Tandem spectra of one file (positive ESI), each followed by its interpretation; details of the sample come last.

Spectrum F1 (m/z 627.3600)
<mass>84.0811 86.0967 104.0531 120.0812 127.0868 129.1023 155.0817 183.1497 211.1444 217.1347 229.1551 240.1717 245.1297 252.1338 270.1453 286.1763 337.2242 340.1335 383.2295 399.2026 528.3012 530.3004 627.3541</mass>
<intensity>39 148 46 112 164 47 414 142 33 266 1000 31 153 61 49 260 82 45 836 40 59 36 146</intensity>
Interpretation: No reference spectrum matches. No confident formula. By mass alone: 155.0817 C7H11N2O2+, 127.0868 C6H11N2O+, 120.0812 C8H10N+, 86.0967 C5H12N+. tR 2.8 min.

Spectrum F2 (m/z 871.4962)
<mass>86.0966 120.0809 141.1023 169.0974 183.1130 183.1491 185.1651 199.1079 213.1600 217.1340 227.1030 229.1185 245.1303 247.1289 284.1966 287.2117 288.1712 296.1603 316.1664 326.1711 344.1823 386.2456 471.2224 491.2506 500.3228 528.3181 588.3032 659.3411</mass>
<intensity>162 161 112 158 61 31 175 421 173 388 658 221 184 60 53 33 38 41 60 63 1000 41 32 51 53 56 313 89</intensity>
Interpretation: Ion C43H67N8O11+, likely [M+H]+ of C43H66N8O11; structure open. tR 3.0 min.
Peak formulas, by exact mass: m/z 588.3032 C29H42N5O8+; m/z 326.1711 C15H24N3O5+; m/z 316.1664 C17H22N3O3+; m/z 296.1603 C14H22N3O4+; m/z 284.1966 C14H26N3O3+; m/z 247.1289 C10H19N2O5+; m/z 229.1185 C10H17N2O4+; m/z 227.1030 C10H15N2O4+; m/z 217.1340 C13H17N2O+; m/z 213.1600 C11H21N2O2+; m/z 199.1079 C9H15N2O3+; m/z 185.1651 C10H21N2O+; m/z 183.1130 C9H15N2O2+; m/z 169.0974 C8H13N2O2+; m/z 141.1023 C7H13N2O+; m/z 120.0809 C8H10N+; m/z 86.0966 C5H12N+

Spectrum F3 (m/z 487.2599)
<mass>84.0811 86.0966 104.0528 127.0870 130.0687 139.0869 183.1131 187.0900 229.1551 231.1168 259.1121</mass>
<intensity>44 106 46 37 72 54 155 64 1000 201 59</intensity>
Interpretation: Tentative composition C22H39N4O6S+. tR 2.5 min.
Peak formulas, by exact mass: m/z 229.1551 C11H21N2O3+; m/z 187.0900 C8H15N2OS+; m/z 183.1131 C9H15N2O2+; m/z 139.0869 C7H11N2O+; m/z 130.0687 C6H12NS+; m/z 104.0528 C4H10NS+; m/z 86.0966 C5H12N+; m/z 84.0811 C5H10N+

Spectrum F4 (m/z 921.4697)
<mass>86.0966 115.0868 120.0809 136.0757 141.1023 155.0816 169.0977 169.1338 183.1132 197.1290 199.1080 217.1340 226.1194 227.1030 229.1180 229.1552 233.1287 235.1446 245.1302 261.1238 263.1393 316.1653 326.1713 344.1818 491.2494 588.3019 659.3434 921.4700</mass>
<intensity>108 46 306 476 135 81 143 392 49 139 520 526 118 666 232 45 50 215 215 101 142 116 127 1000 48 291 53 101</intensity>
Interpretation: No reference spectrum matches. No confident formula. By mass alone: 169.1338 C9H17N2O+, 169.0977 C8H13N2O2+, 155.0816 C7H11N2O2+, 141.1023 C7H13N2O+, 136.0757 C8H10NO+, 120.0809 C8H10N+, 86.0966 C5H12N+. Possible markers: 136.0757 (tyrosine immonium), 120.0809 (phenylalanine immonium). tR 2.9 min.

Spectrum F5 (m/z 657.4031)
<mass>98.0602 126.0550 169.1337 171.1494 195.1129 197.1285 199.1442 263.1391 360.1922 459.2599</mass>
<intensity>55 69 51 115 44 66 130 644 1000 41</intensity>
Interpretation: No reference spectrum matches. No confident formula. By mass alone: 171.1494 C9H19N2O+, 169.1337 C9H17N2O+, 126.0550 C6H8NO2+, 98.0602 C5H8NO+. tR 3.0 min.

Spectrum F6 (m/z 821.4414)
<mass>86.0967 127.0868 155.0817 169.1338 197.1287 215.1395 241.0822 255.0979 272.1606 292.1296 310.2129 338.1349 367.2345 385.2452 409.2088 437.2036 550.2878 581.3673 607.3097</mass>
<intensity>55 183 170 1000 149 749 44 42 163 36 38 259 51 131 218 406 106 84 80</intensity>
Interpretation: Ion C38H61N8O12+, likely [M+H]+ of C38H60N8O12; structure open. tR 2.7 min.
Candidates for C38H60N8O12 [M+H]+, with the chance of each: CC(C)CC(NC(=O)C(NC(=O)C1CCCN1C(=O)C(CCC(=O)O)NC(=O)C1CCC(=O)N1)C(C)C)C(=O)NCC(=O)N1CCCC1C(=O)NC(C(=O)O)C(C)C (in silico): 20%; other: 80%
Peak formulas, by exact mass: m/z 338.1349 C15H20N3O6+; m/z 272.1606 C12H22N3O4+; m/z 255.0979 C11H15N2O5+; m/z 241.0822 C10H13N2O5+; m/z 215.1395 C10H19N2O3+; m/z 197.1287 C10H17N2O2+; m/z 169.1338 C9H17N2O+; m/z 155.0817 C7H11N2O2+; m/z 127.0868 C6H11N2O+; m/z 86.0967 C5H12N+

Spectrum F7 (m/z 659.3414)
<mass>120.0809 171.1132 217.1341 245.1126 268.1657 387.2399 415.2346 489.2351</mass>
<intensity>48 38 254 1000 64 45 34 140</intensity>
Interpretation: [M+H]+ of C32H46N6O9; probably CC(NC(=O)C(N)C(C)C)C(=O)N1CCCC1C(=O)NC(Cc1ccccc1)C(=O)N1CCCC1C(=O)NC(CCC(=O)O)C(=O)O or a near isomer. Class: Carboxylic acids and derivatives. tR 2.4 min.
Candidates for C32H46N6O9 [M+H]+, with the chance of each: CC(NC(=O)C(N)C(C)C)C(=O)N1CCCC1C(=O)NC(Cc1ccccc1)C(=O)N1CCCC1C(=O)NC(CCC(=O)O)C(=O)O: 79%; other: 21%
Peak formulas, by exact mass: m/z 489.2351 C24H33N4O7+ (loss of C8H14N2O2); m/z 387.2399 C21H31N4O3+; m/z 268.1657 C13H22N3O3+; m/z 245.1126 C10H17N2O5+; m/z 217.1341 C13H17N2O+; m/z 120.0809 C8H10N+

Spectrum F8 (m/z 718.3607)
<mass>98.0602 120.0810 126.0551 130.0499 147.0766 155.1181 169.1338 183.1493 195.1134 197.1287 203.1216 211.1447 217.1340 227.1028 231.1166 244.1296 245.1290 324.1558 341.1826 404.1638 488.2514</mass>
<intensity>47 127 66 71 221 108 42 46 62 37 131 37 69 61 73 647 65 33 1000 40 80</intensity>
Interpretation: [M+H]+ of C34H51N7O8S; a weak lead is CSCCC(NC(=O)C(N)C(C)C)C(=O)NC(Cc1ccccc1)C(=O)N1CCCC1C(=O)N1CCCC1C(=O)NC(CCC(N)=O)C(=O)O or something close to it. tR 2.6 min.
Candidates for C34H51N7O8S [M+H]+, with the chance of each: CSCCC(NC(=O)C(N)C(C)C)C(=O)NC(Cc1ccccc1)C(=O)N1CCCC1C(=O)N1CCCC1C(=O)NC(CCC(N)=O)C(=O)O: 56%; other: 44%
Peak formulas, by exact mass: m/z 341.1826 C15H25N4O5+; m/z 245.1290 C14H17N2O2+; m/z 244.1296 C10H18N3O4+; m/z 227.1028 C10H15N2O4+; m/z 217.1340 C13H17N2O+; m/z 203.1216 C9H19N2OS+; m/z 195.1134 C10H15N2O2+; m/z 183.1493 C10H19N2O+; m/z 169.1338 C9H17N2O+; m/z 155.1181 C8H15N2O+; m/z 147.0766 C5H11N2O3+; m/z 130.0499 C5H8NO3+; m/z 126.0551 C6H8NO2+; m/z 120.0810 C8H10N+; m/z 98.0602 C5H8NO+

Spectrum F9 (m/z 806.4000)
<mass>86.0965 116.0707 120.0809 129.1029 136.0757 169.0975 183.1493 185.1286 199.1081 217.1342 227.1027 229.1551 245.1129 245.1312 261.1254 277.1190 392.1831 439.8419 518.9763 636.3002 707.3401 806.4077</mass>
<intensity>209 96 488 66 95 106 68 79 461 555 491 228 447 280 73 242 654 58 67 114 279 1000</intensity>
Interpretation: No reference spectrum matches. No confident formula. By mass alone: 169.0975 C8H13N2O2+, 136.0757 C8H10NO+, 129.1029 C6H13N2O+, 120.0809 C8H10N+, 116.0707 C5H10NO2+, 86.0965 C5H12N+. Possible markers: 120.0809 (phenylalanine immonium), 86.0965 (leucine or isoleucine immonium). tR 3.1 min.

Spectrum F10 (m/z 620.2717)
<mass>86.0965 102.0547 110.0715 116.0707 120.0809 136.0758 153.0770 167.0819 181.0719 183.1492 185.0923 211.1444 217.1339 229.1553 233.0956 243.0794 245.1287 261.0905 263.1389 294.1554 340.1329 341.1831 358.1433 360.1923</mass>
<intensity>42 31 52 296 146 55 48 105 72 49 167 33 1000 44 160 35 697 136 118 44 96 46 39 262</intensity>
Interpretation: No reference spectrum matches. No confident formula. By mass alone: 167.0819 C8H11N2O2+, 136.0758 C8H10NO+, 120.0809 C8H10N+, 116.0707 C5H10NO2+, 110.0715 C5H8N3+. tR 2.7 min.

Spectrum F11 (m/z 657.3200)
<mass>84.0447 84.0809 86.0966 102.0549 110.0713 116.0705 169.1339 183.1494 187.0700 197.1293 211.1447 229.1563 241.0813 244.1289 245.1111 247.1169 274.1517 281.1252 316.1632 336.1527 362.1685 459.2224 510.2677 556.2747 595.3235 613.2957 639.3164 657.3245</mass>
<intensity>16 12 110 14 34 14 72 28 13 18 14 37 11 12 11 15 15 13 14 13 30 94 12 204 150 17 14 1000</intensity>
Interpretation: Ion C30H46N6NaO9+, likely [M+Na]+ of C30H46N6O9; structure open. tR 2.3 min.
Candidates for C30H46N6O9 [M+Na]+, with the chance of each: CCC(C)C(NC(=O)C1CCCN1C(=O)C1CCC(=O)N1)C(=O)N1CCCC1C(=O)N1CCCC1C(=O)NC(C(=O)O)C(C)O (in silico): 7%; CC(C)CC(NC(=O)C1CCCN1C(=O)C1CCC(=O)N1)C(=O)N1CCCC1C(=O)N1CCCC1C(=O)NC(C(=O)O)C(C)O (in silico): 5%; other: 88%
Peak formulas, by exact mass: m/z 657.3245 precursor; m/z 613.2957 C28H42N6NaO8+ (loss of C2H4O); m/z 595.3235 C29H44N6NaO6+ (loss of CH2O3); m/z 556.2747 C26H39N5NaO7+ (loss of C4H7NO2); m/z 316.1632 C15H23N3NaO3+; m/z 281.1252 C12H17N4O4+; m/z 274.1517 C10H20N5O4+; m/z 245.1111 C8H18N2NaO5+; m/z 244.1289 C10H18N3O4+; m/z 229.1563 C14H22NaO+; m/z 211.1447 C11H19N2O2+; m/z 183.1494 C10H19N2O+; m/z 169.1339 C9H17N2O+; m/z 116.0705 C5H10NO2+; m/z 110.0713 C5H8N3+; m/z 102.0549 C4H8NO2+; m/z 86.0966 C5H12N+; m/z 84.0809 C5H10N+; m/z 84.0447 C4H6NO+

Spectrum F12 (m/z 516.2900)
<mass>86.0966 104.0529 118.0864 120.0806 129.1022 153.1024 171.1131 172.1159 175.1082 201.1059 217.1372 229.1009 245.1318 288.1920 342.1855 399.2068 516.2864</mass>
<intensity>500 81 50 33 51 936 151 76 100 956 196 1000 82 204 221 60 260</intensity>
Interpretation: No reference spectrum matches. Ranked ion formulas (unconfirmed): C28H42N3O4S+ (95% of fragment height). Top candidate: [M+H]+ of C28H41N3O4S. If C28H42N3O4S+: fragments: 342.1855 C16H28N3O3S+, 288.1920 C13H26N3O4+, 217.1372 C10H21N2OS+, 201.1059 C9H17N2OS+, 175.1082 C7H15N2O3+, 172.1159 C9H18NS+, 171.1131 C8H15N2O2+, 153.1024 C8H13N2O+, 129.1022 C6H13N2O+, 118.0864 C5H12NO2+, 104.0529 C4H10NS+, 86.0966 C5H12N+. tR 2.5 min.

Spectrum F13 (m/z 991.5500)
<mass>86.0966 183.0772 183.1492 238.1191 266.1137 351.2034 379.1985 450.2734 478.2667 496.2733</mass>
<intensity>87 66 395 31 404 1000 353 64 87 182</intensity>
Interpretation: Tentative composition C46H75N10O14+. tR 2.4 min.
Candidates for C23H37N5O7 [2M+H]+, with the chance of each: CCC(C)C(NC(=O)C1CCCN1C(=O)CNC(=O)C1CCC(=O)N1)C(=O)NC(C(=O)O)C(C)C (in silico): 10%; other: 90%
Peak formulas, by exact mass: m/z 450.2734 C23H32N9O+; m/z 266.1137 C12H16N3O4+; m/z 183.1492 C10H19N2O+; m/z 183.0772 C8H11N2O3+; m/z 86.0966 C5H12N+

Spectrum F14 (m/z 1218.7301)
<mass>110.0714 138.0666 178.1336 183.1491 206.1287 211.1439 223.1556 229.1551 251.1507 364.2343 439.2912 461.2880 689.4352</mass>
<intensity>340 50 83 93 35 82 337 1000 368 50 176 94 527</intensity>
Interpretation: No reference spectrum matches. No confident formula. By mass alone: 138.0666 C6H8N3O+, 110.0714 C5H8N3+. Possible markers: 110.0714 (histidine immonium). tR 2.8 min.

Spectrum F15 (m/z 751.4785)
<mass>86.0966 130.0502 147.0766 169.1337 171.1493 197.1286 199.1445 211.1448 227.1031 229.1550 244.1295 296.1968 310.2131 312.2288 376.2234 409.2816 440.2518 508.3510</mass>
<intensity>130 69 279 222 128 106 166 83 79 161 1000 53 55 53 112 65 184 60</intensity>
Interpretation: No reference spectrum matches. No confident formula. By mass alone: 171.1493 C9H19N2O+, 169.1337 C9H17N2O+, 147.0766 C5H11N2O3+, 130.0502 C5H8NO3+, 86.0966 C5H12N+. tR 2.5 min.

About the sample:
Source: Bacillus cereus
Mass spectrometer: Q Exactive
Preparation in this study: Solid LB culture, 48 h; LC-MS/MS on a Q Exactive.
Medium: LB agar
Time: 48 h
Strain: AH187
Genotype: eps mutant
Dataset: Baccereus
